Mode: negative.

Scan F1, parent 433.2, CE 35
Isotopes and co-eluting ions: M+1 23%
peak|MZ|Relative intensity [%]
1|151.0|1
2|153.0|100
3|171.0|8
Ion formula probably C21H38O7P-. A better scan would help confirm this. RT 31.0 min.

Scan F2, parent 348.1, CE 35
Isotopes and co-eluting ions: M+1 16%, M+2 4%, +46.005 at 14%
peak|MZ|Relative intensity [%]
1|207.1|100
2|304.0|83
Tentatively Ampicillin, CC1(C)SC2C(NC(=O)C(N)c3ccccc3)C(=O)N2C1C(=O)O or a related isomer (C16H19N3O4S, [M-H]-). A better scan would help confirm this. Confidence 0.54. RT 31.0 min.
Candidates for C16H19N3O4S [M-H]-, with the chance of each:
  0.54 Ampicillin, CC1(C)SC2C(NC(=O)C(N)c3ccccc3)C(=O)N2C1C(=O)O
  0.04 Penicillin T, CC1(C)SC2C(NC(=O)Cc3ccc(N)cc3)C(=O)N2C1C(=O)O
  0.42 not listed

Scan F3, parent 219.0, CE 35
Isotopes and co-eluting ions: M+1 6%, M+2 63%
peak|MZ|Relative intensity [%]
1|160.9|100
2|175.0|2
Ion formula C8H5Cl2O3-; adduct and structure open. A better scan would help confirm this. RT 31.0 min.

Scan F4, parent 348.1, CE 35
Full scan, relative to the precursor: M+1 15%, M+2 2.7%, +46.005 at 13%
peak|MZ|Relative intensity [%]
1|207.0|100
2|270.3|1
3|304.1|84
Tentatively Ampicillin, CC1(C)SC2C(NC(=O)C(N)c3ccccc3)C(=O)N2C1C(=O)O or a related isomer (C16H19N3O4S, [M-H]-). A better scan would help confirm this. Confidence 0.54. RT 30.9 min.
Candidates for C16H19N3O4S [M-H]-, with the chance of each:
  0.54 Ampicillin, CC1(C)SC2C(NC(=O)C(N)c3ccccc3)C(=O)N2C1C(=O)O
  0.04 Penicillin T, CC1(C)SC2C(NC(=O)Cc3ccc(N)cc3)C(=O)N2C1C(=O)O
  0.42 not listed

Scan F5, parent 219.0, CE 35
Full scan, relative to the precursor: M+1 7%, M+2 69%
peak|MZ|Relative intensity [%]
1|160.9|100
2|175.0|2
Ion formula probably C8H5Cl2O3-. A better scan would help confirm this. RT 31.0 min.

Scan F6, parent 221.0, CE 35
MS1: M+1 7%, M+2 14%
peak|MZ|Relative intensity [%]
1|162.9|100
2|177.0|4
Ion formula probably C8H5Cl2O3-. What was isolated is the M+2 isotope of that ion. RT 31.0 min.

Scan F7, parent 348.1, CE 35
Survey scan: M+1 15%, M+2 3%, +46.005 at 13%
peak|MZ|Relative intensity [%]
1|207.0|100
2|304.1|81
Tentatively Ampicillin, CC1(C)SC2C(NC(=O)C(N)c3ccccc3)C(=O)N2C1C(=O)O or a related isomer (C16H19N3O4S, [M-H]-). A better scan would help confirm this. Confidence 0.54. RT 30.9 min.
Candidates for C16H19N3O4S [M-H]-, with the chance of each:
  0.54 Ampicillin, CC1(C)SC2C(NC(=O)C(N)c3ccccc3)C(=O)N2C1C(=O)O
  0.04 Penicillin T, CC1(C)SC2C(NC(=O)Cc3ccc(N)cc3)C(=O)N2C1C(=O)O
  0.42 not listed

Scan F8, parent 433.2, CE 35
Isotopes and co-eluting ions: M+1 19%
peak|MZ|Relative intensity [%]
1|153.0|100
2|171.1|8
Ion formula probably C21H38O7P-. A better scan would help confirm this. RT 30.9 min.

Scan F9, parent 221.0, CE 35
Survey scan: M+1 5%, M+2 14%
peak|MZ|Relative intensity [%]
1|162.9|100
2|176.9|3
Ion formula probably C8H5Cl2O3-. What was isolated is the M+2 isotope of that ion. RT 30.9 min.

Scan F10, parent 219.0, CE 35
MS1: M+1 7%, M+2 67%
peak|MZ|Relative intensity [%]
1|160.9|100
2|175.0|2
Ion formula C8H5Cl2O3-; adduct and structure open. A better scan would help confirm this. RT 30.9 min.

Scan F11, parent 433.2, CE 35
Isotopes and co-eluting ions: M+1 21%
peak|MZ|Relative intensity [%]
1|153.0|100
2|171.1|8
Tentatively the lipid LPA 18:2 (C21H39O7P, [M-H]-). Confidence 0.65. RT 30.9 min.

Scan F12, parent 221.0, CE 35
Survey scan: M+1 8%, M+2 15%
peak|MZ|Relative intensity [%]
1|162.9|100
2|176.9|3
Ion formula C8H5Cl2O3-; adduct and structure open. What was isolated is the M+2 isotope of that ion. RT 31.0 min.

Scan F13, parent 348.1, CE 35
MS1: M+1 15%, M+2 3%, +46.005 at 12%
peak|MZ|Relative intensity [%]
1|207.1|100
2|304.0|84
Tentatively Ampicillin, CC1(C)SC2C(NC(=O)C(N)c3ccccc3)C(=O)N2C1C(=O)O or a related isomer (C16H19N3O4S, [M-H]-). A better scan would help confirm this. Confidence 0.54. RT 31.0 min.
Candidates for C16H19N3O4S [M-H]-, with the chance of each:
  0.54 Ampicillin, CC1(C)SC2C(NC(=O)C(N)c3ccccc3)C(=O)N2C1C(=O)O
  0.04 Penicillin T, CC1(C)SC2C(NC(=O)Cc3ccc(N)cc3)C(=O)N2C1C(=O)O
  0.42 not listed

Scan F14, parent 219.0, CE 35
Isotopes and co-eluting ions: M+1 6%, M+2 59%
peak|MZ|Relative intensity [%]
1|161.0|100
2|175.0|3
Ion formula probably C8H5Cl2O3-. RT 30.9 min.

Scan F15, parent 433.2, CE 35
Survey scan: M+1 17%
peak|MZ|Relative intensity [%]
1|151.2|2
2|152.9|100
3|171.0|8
Ion formula probably C21H38O7P-. A better scan would help confirm this. RT 31.0 min.

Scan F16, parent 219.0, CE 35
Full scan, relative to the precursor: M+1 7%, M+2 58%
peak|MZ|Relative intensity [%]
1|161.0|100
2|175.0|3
[M-H]- of C8H6Cl2O3; best candidate, uncertain: 2,4-Dichlorophenoxyacetic acid, O=C(O)COc1ccc(Cl)cc1Cl. Confidence 0.56. RT 31.1 min.
Candidates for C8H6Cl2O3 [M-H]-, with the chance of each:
  0.56 2,4-Dichlorophenoxyacetic acid, O=C(O)COc1ccc(Cl)cc1Cl
  0.44 not listed

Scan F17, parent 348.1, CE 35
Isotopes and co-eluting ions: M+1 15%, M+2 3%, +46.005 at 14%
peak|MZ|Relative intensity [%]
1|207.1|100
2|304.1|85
Tentatively Ampicillin, CC1(C)SC2C(NC(=O)C(N)c3ccccc3)C(=O)N2C1C(=O)O or a related isomer (C16H19N3O4S, [M-H]-). A better scan would help confirm this. Confidence 0.54. RT 31.0 min.
Candidates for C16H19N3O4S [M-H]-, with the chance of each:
  0.54 Ampicillin, CC1(C)SC2C(NC(=O)C(N)c3ccccc3)C(=O)N2C1C(=O)O
  0.04 Penicillin T, CC1(C)SC2C(NC(=O)Cc3ccc(N)cc3)C(=O)N2C1C(=O)O
  0.42 not listed

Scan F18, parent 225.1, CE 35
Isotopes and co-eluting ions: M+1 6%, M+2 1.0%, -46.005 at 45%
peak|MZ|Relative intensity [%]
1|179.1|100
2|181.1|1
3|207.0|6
Ion formula probably C7H13O8-. A better scan would help confirm this. RT 31.1 min.

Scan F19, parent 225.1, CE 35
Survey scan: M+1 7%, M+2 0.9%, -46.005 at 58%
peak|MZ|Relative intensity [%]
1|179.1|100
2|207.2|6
Ion formula probably C7H13O8-. A better scan would help confirm this. RT 31.0 min.

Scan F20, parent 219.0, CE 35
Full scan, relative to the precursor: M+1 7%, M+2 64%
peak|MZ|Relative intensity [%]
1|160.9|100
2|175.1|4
Ion formula probably C8H5Cl2O3-. RT 30.9 min.

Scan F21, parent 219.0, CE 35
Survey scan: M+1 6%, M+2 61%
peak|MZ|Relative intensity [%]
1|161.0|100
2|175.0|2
Ion formula probably C8H5Cl2O3-. RT 30.9 min.

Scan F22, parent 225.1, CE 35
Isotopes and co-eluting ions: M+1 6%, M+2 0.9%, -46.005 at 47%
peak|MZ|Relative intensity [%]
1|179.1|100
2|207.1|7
Ion formula probably C7H13O8-. A better scan would help confirm this. RT 31.0 min.

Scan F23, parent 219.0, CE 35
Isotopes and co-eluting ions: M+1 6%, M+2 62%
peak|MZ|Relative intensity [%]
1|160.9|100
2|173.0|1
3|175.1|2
Ion formula C8H5Cl2O3-; adduct and structure open. A better scan would help confirm this. RT 31.0 min.

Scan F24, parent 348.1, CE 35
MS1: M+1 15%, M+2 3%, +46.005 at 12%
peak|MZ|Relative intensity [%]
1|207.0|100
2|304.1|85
Tentatively Ampicillin, CC1(C)SC2C(NC(=O)C(N)c3ccccc3)C(=O)N2C1C(=O)O or a related isomer (C16H19N3O4S, [M-H]-). A better scan would help confirm this. Confidence 0.54. RT 30.9 min.
Candidates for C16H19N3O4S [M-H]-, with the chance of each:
  0.54 Ampicillin, CC1(C)SC2C(NC(=O)C(N)c3ccccc3)C(=O)N2C1C(=O)O
  0.04 Penicillin T, CC1(C)SC2C(NC(=O)Cc3ccc(N)cc3)C(=O)N2C1C(=O)O
  0.42 not listed

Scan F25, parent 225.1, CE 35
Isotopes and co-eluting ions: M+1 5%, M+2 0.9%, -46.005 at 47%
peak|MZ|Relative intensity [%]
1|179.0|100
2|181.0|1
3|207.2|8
Ion formula probably C7H13O8-. A better scan would help confirm this. RT 31.0 min.

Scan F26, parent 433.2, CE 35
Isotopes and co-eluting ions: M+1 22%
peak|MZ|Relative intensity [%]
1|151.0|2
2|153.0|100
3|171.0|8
Tentatively the lipid LPA 18:2 (C21H39O7P, [M-H]-). A better scan would help confirm this. Confidence 0.66. RT 30.9 min.

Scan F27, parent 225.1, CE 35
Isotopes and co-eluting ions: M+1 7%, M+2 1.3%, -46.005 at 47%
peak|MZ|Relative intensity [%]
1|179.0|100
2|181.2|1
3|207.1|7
Ion formula probably C7H13O8-. A better scan would help confirm this. RT 31.0 min.

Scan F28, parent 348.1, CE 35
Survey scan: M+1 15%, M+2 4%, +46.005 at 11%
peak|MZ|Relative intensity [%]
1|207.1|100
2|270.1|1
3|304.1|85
Ion formula probably C16H18N3O4S-. A better scan would help confirm this. RT 30.9 min.

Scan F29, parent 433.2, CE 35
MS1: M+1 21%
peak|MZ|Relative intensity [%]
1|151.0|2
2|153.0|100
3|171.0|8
Tentatively the lipid LPA 18:2 (C21H39O7P, [M-H]-). A better scan would help confirm this. Confidence 0.67. RT 31.0 min.

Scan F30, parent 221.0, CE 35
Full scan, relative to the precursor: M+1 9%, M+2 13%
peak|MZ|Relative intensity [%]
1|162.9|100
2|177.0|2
Ion formula probably C8H5Cl2O3-. What was isolated is the M+2 isotope of that ion. RT 30.9 min.

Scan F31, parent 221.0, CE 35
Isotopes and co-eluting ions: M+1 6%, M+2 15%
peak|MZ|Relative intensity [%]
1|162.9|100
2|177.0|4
Ion formula C8H5Cl2O3-; adduct and structure open. What was isolated is the M+2 isotope of that ion. RT 31.0 min.

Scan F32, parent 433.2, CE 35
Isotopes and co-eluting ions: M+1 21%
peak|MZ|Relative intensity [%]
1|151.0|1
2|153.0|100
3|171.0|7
Tentatively the lipid LPA 18:2 (C21H39O7P, [M-H]-). A better scan would help confirm this. Confidence 0.67. RT 31.1 min.

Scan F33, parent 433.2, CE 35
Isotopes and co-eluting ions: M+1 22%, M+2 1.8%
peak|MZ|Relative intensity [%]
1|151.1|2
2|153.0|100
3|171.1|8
Ion formula probably C21H38O7P-. RT 30.9 min.

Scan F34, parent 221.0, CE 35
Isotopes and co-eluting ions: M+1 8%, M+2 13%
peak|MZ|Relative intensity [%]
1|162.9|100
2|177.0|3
Ion formula C8H5Cl2O3-; adduct and structure open. What was isolated is the M+2 isotope of that ion. RT 31.0 min.

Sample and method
Listed for the study as a whole: Jatropha curcas, blank sample
Acquired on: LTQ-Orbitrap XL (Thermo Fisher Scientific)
Sample metadata: organism: Jatropha curcas; dev stage: stage 1 (female flower-buds); tissue: fruit
Title: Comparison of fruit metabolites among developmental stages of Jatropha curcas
